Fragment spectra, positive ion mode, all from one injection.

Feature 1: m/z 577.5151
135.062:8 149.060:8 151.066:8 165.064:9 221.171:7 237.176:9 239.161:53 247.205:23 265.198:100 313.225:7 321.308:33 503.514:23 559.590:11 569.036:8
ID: The ion is C37H69O4+. This scan alone may not settle the call. Retention 61.0 min.

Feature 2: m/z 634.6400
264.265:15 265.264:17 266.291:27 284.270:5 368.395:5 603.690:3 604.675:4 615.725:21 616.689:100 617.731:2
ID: Reads as inorganic or metal-containing ion. This scan alone may not settle the call. Retention 60.8 min.

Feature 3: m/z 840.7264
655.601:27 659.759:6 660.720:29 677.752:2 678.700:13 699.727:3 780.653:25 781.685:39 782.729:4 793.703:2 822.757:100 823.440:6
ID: Best ion formula, uncertain: C50H98NO8+. This scan alone may not settle the call. Retention 60.8 min.

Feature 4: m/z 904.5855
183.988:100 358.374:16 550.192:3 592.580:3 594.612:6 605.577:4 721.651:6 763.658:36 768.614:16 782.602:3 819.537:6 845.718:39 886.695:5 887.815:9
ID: Best ion formula, uncertain: C47H87NO13P+. This scan alone may not settle the call. Retention 60.6 min.

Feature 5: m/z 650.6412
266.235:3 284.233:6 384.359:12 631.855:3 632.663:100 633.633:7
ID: Best ion formula, uncertain: C42H84NO3+. This scan alone may not settle the call. Retention 60.6 min.

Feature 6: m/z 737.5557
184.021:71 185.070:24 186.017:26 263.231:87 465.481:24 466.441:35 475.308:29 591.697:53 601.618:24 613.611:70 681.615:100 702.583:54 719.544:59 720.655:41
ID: Best ion formula, uncertain: C42H78N2O6P+. This scan alone may not settle the call. Retention 60.7 min.

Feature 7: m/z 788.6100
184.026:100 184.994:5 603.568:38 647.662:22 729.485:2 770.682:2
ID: Best ion formula, uncertain: C44H87NO8P+. This scan alone may not settle the call. Retention 61.1 min.

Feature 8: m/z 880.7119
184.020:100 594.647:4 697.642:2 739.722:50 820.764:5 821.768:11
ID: The ion is C52H99NO7P+. This scan alone may not settle the call. Retention 61.1 min.

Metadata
Species: Homo sapiens
Acquired on: LTQ Orbitrap Velos
Preparation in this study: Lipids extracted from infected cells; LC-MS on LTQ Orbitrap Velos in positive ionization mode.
Dose: MOI 5
Treatment: icSARS-CoV infection
Strain: 2B4
Material: cells
Time: 48 h post-infection
Method: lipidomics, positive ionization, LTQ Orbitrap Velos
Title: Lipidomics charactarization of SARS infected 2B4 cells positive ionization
Tags: proteomics
MassIVE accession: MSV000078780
